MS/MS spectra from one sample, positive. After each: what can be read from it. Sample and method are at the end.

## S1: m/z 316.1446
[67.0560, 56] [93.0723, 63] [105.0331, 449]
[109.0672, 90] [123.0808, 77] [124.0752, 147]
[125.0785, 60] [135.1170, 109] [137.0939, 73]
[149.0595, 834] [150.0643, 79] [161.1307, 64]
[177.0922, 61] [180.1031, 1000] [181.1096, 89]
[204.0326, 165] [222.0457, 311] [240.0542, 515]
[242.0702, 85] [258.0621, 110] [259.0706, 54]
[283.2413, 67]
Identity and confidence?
Fragments with one fitting formula: 135.1170 C10H15+, 123.0808 C8H11O+. tR 323 s.

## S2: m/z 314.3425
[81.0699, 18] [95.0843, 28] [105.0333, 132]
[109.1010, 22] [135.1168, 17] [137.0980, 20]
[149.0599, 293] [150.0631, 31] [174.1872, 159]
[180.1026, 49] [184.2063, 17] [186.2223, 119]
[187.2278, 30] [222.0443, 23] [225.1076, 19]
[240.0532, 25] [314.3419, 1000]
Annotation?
Fragments with one fitting formula: 109.1010 C8H13+, 81.0699 C6H9+. tR 326 s.

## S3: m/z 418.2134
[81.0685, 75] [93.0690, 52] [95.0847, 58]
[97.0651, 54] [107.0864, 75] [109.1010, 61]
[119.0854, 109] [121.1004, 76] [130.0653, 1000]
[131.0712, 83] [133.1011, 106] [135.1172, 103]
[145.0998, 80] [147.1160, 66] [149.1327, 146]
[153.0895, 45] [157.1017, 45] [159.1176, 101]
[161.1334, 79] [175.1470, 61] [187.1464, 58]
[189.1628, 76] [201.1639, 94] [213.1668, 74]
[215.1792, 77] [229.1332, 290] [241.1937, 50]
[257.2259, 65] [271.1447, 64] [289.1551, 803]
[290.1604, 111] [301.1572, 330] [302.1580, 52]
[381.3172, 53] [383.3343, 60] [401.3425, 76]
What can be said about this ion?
C25H28N3O3+; most likely C25H27N3O3 as [M+H]+. No structure assigned. Confidence 0.83. tR 328 s.
Annotated peaks: 93.0690 C7H9+; 95.0847 C7H11+; 97.0651 C6H9O+; 107.0864 C8H11+; 109.1010 C8H13+; 119.0854 C9H11+; 121.1004 C9H13+; 130.0653 C9H8N+; 133.1011 C10H13+; 135.1172 C10H15+; 147.1160 C11H15+; 149.1327 C11H17+; 157.1017 C12H13+; 159.1176 C12H15+; 161.1334 C12H17+; 201.1639 C15H21+; 215.1792 C16H23+; 229.1332 C14H17N2O+ (C11H11NO2 lost); 271.1447 C16H19N2O2+ (C9H9NO lost); 289.1551 C16H21N2O3+ (C9H7N lost); 301.1572 C20H19N3+•

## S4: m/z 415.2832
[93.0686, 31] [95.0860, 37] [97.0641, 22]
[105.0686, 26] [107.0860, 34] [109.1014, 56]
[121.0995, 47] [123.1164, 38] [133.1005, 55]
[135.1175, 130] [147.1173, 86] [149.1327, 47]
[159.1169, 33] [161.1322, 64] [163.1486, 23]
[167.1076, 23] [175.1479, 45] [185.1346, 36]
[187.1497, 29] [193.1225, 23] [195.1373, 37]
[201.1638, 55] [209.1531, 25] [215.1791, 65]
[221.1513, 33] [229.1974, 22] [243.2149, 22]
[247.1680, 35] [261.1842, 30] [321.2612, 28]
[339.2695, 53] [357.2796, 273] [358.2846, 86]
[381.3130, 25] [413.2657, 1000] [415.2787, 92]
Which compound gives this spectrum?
The ion is C24H40NaO4+. tR 340 s.

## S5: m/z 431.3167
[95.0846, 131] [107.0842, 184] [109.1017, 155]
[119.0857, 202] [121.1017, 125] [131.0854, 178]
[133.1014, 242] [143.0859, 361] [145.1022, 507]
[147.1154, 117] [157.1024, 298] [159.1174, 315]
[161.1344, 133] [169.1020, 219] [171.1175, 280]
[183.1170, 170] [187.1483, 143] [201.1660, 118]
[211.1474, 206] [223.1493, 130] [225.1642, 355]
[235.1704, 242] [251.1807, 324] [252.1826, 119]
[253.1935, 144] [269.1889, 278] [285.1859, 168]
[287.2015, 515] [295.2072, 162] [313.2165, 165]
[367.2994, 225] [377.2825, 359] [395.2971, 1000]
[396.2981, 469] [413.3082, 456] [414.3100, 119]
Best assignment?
The ion is C27H43O4+. Confidence 1.00. tR 347 s.
Ranked candidates: CC(CCCC(C)C1CCC2C3C(O)CC4CC(O)C(O)CC4(C)C3CC(O)C12C)C(=O)O as [M+H-2H2O]+ (0.13); CC1=C(CCC(C)CO)OC2CC3C4CCC5CC(O)CCC5(C)C4CC(=O)C3(C)C12 as [M+H]+ (0.05); something else (0.82)
Annotated peaks: 95.0846 C7H11+; 109.1017 C8H13+; 119.0857 C9H11+; 121.1017 C9H13+; 131.0854 C10H11+; 133.1014 C10H13+; 143.0859 C11H11+; 145.1022 C11H13+; 159.1174 C12H15+; 169.1020 C13H13+; 171.1175 C13H15+; 183.1170 C14H15+; 187.1483 C14H19+; 211.1474 C16H19+; 225.1642 C17H21+; 235.1704 C15H23O2+ (C12H20O2 lost); 269.1889 C19H25O+ (C8H18O3 lost); 285.1859 C19H25O2+ (C8H18O2 lost); 287.2015 C19H27O2+ (C8H16O2 lost); 313.2165 C21H29O2+ (C6H14O2 lost); 367.2994 C26H39O+ (CH2O2 + H2O lost); 377.2825 C27H37O+ (3 H2O lost)

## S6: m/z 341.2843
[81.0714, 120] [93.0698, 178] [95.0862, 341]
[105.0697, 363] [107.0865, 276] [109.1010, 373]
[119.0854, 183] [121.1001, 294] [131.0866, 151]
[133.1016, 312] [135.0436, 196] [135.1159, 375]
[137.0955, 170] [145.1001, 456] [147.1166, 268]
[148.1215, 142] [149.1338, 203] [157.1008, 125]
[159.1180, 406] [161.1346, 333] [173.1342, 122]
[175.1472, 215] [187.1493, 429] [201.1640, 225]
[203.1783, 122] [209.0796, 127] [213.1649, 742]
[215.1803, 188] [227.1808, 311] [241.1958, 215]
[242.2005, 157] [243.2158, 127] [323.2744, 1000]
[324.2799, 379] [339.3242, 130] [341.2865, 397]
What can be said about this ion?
C24H37O+; most likely C24H40O3 as [M+H-2H2O]+. No structure assigned. Class: Steroids and steroid derivatives. Confidence 0.78. tR 417 s.
Ranked candidates: CC(CCC=O)C1CCC2C3C(O)CC4CCCCC4(C)C3CC(O)C12C as [M+H-2H2O]+ (0.06); CC(CCC=O)C1CCC2C3CCC4CC(=O)CCC4(C)C3CCC12C as [M+H-H2O]+ (0.05); Lithocholic acid, CC(CCC(=O)O)C1CCC2C3CCC4CC(O)CCC4(C)C3CCC12C as [M+H-2H2O]+ (0.04); CC(CCC=O)C1CCC2C3CC(O)C4CC(O)CCC4(C)C3CCC12C as [M+H-2H2O]+ (0.03); something else (0.82)
Annotated peaks: 93.0698 C7H9+; 95.0862 C7H11+; 105.0697 C8H9+; 107.0865 C8H11+; 109.1010 C8H13+; 119.0854 C9H11+; 131.0866 C10H11+; 133.1016 C10H13+; 135.1159 C10H15+; 137.0955 C9H13O+; 147.1166 C11H15+ (C13H22O lost); 157.1008 C12H13+ (C12H24O lost); 201.1640 C15H21+ (C9H16O lost); 215.1803 C16H23+ (C8H14O lost); 241.1958 C18H25+ (C6H12O lost); 323.2744 C24H35+ (H2O lost); 341.2865 precursor

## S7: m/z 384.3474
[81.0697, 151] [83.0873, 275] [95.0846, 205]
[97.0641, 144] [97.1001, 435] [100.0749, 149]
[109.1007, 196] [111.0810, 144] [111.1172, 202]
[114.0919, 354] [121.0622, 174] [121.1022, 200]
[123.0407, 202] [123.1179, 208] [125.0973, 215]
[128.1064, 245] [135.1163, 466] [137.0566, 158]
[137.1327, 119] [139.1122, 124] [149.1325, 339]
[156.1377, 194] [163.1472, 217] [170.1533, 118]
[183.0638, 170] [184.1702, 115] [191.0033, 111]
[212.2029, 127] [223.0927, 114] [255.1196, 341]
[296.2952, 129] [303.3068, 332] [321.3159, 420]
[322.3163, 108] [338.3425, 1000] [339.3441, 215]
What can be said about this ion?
The ion is C23H46NO3+. This scan alone may not settle the call. Confidence 0.98. tR 509 s.
Annotated peaks: 81.0697 C6H9+; 95.0846 C7H11+; 97.0641 C6H9O+; 100.0749 C5H10NO+; 109.1007 C8H13+; 111.0810 C7H11O+; 111.1172 C8H15+; 114.0919 C6H12NO+; 121.1022 C9H13+; 128.1064 C7H14NO+; 135.1163 C10H15+; 137.1327 C10H17+; 139.1122 C9H15O+; 149.1325 C11H17+; 156.1377 C9H18NO+; 163.1472 C12H19+; 170.1533 C10H20NO+; 184.1702 C11H22NO+; 296.2952 C19H38NO+ (C4H8O2 lost); 321.3159 C22H41O+ (CH5NO2 lost); 338.3425 C22H44NO+ (CH2O2 lost)

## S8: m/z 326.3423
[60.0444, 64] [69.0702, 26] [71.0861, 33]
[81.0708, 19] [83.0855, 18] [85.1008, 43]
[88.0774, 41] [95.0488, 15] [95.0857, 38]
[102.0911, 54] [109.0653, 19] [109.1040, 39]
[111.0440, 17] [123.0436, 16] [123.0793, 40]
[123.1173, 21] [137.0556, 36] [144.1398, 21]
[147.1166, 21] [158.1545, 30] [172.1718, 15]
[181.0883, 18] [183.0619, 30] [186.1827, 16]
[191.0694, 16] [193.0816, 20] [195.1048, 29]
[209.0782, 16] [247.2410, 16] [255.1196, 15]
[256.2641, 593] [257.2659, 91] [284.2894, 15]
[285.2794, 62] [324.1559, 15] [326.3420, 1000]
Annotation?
[M+H]+ of C21H43NO; probably amylamine-C16:0, CCCCCCCCCCCCCCCC(=O)NCCCCC or a near isomer. Confidence 0.85. tR 538 s.
Ranked candidates for C21H43NO [M+H]+: amylamine-C16:0, CCCCCCCCCCCCCCCC(=O)NCCCCC (0.16); CCCCCCCCCCCCCCCC(=O)NCC(C)CC (in silico) (0.07); something else (0.77)
Annotated peaks: 60.0444 C2H6NO+; 69.0702 C5H9+; 71.0861 C5H11+; 85.1008 C6H13+; 95.0857 C7H11+; 102.0911 C5H12NO+; 158.1545 C9H20NO+ (C12H24 lost); 256.2641 C16H34NO+ (C5H10 lost); 326.3420 precursor

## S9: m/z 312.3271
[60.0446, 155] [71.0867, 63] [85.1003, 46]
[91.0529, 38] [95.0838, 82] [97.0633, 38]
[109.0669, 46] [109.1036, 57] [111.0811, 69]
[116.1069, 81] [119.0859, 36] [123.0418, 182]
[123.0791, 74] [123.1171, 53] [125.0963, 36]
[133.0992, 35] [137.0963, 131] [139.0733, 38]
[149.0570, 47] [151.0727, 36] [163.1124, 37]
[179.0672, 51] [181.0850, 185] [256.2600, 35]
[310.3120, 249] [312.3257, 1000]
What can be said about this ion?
Tentative composition C20H42NO+. This scan alone may not settle the call. tR 552 s.

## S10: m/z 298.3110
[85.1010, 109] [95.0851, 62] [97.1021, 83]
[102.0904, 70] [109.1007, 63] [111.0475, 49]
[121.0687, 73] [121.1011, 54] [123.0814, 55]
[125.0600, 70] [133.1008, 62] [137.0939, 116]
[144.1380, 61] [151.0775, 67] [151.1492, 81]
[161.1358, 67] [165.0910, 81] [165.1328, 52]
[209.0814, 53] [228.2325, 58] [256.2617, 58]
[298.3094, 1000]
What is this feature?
Tentative composition C19H40NO+. tR 556 s.

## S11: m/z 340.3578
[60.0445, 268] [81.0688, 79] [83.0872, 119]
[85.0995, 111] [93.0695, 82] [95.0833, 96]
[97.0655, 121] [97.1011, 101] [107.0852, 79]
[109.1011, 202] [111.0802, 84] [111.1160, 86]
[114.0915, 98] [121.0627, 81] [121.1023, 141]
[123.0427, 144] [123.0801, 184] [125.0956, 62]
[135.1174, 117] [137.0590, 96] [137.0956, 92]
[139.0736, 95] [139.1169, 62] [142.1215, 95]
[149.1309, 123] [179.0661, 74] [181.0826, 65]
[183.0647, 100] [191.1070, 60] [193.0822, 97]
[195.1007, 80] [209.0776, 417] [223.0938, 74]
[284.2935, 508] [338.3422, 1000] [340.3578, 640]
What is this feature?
The ion is C22H46NO+. This scan alone may not settle the call. tR 568 s.

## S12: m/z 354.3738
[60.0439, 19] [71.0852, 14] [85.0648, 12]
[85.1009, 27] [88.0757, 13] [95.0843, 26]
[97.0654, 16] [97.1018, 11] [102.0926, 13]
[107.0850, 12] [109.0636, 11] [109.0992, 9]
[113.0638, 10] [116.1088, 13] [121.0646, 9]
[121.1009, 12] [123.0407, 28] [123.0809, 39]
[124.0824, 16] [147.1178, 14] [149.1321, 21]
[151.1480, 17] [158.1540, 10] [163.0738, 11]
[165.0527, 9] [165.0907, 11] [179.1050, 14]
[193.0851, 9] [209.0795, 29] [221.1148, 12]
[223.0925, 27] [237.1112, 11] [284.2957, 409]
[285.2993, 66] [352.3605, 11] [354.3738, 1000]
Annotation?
[M+H]+ of C23H47NO; probably amylamine-C18:0, CCCCCCCCCCCCCCCCCC(=O)NCCCCC or a near isomer. This scan alone may not settle the call. Confidence 0.71. tR 570 s.
Ranked candidates for C23H47NO [M+H]+: amylamine-C18:0, CCCCCCCCCCCCCCCCCC(=O)NCCCCC (0.09); N-(3-methylbutyl)octadecanamide, CCCCCCCCCCCCCCCCCC(=O)NCCC(C)C (0.03); something else (0.88)
Annotated peaks: 60.0439 C2H6NO+; 85.1009 C6H13+; 149.1321 C11H17+; 151.1480 C11H19+; 284.2957 C18H38NO+ (C5H10 lost); 354.3738 precursor

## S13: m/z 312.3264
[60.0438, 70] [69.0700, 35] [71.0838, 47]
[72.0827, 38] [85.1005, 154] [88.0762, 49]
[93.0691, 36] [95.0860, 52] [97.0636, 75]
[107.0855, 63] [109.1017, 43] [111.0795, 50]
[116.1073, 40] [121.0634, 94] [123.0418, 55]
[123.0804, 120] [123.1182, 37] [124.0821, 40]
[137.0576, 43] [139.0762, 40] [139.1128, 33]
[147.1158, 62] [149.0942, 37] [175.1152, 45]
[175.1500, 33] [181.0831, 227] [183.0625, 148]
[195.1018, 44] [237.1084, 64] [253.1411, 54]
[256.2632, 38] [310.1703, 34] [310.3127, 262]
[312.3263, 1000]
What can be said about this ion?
C20H42NO+; most likely C20H41NO as [M+H]+. No structure assigned. tR 584 s.

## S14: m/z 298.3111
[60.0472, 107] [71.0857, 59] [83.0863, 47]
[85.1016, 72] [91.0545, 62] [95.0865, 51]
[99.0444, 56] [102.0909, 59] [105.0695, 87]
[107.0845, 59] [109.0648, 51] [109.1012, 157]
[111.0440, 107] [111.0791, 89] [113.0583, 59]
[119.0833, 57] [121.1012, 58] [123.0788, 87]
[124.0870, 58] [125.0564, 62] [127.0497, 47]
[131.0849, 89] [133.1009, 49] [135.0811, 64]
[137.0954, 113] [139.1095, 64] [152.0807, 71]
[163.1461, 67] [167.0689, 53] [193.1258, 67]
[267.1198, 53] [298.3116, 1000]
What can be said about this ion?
The ion is C19H40NO+. tR 589 s.

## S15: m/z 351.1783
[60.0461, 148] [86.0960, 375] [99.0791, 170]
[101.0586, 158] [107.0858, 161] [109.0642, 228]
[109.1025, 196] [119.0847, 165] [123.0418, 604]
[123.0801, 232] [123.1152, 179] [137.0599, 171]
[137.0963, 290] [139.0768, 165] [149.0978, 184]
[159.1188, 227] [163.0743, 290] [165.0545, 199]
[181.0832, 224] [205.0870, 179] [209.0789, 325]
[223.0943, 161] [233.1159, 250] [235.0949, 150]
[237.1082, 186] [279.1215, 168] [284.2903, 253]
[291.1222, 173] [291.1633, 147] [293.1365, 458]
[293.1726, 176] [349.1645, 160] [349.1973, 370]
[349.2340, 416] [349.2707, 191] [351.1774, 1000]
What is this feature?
Fragments with one fitting formula: 137.0963 C9H13O+, 107.0858 C8H11+, 86.0960 C5H12N+. Often a marker: 86.0960 (leucine or isoleucine immonium); isomers are possible. tR 593 s.

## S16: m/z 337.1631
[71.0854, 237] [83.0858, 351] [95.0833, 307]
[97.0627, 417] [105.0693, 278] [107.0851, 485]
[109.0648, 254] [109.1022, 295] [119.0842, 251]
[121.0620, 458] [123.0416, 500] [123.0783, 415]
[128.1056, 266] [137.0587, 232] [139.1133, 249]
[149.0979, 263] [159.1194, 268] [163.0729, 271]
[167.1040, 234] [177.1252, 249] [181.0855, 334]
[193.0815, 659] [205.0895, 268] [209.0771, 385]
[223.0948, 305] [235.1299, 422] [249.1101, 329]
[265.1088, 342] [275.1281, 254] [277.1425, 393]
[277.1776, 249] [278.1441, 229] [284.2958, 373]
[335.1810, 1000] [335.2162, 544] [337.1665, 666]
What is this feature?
Neutral losses: C2H4O2 to 277.1425. Fragments with one fitting formula: 109.0648 C7H9O+, 107.0851 C8H11+, 105.0693 C8H9+, 83.0858 C6H11+, 71.0854 C5H11+. tR 594 s.

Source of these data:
Sample origin: Homo sapiens
MS platform: maXis
Preparation in this study: Fecal extracts analysed by C18 reversed-phase UHPLC with positive-mode LC-MS/MS on a Bruker maXis Impact.
Run details: treatment: ketone supplementation with ketogenic diet; time: post supplementation; material: feces; method: C18 RP-UHPLC, positive mode, Bruker maXis Impact
Study: OSU - STAK - Human Fecal Samples - Ketone Supplementation
